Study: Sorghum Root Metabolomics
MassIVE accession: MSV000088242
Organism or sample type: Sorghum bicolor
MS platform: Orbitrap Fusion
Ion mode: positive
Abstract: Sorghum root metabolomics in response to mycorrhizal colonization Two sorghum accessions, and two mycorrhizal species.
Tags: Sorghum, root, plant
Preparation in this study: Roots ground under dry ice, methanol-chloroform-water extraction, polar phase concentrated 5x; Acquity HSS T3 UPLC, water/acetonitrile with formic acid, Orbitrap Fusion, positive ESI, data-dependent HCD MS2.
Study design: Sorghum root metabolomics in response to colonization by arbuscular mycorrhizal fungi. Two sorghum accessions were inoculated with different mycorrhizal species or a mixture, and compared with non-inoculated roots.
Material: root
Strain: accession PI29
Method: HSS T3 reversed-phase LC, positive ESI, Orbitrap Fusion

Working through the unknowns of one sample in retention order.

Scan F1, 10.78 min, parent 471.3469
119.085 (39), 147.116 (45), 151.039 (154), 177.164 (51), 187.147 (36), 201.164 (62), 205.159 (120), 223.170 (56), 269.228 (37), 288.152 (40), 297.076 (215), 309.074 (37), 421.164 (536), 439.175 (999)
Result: Tentative composition C30H47O4+. Some main peaks are unassigned, so the spectrum may be mixed.

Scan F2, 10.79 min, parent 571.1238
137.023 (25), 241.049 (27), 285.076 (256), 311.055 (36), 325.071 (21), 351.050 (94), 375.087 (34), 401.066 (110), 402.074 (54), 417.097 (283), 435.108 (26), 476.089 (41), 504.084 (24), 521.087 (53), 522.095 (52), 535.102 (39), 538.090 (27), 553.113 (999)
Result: C31H23O11+; most likely C31H22O11 as [M+H]+. No structure assigned.

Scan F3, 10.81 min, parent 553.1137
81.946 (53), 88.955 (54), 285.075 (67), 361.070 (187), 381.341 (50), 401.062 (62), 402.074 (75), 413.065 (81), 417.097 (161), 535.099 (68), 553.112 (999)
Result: C31H21O10+; most likely C31H20O10 as [M+H]+. No structure assigned. This scan alone may not settle the call. Estimated probability 0.74.
Annotated peaks: 285.075 C16H13O5+ | 361.070 C21H13O6+ | 413.065 C24H13O7+ | 417.097 C24H17O7+ | 535.099 C31H19O9+ (loss of H2O) | 553.112 C31H21O10+ (precursor)
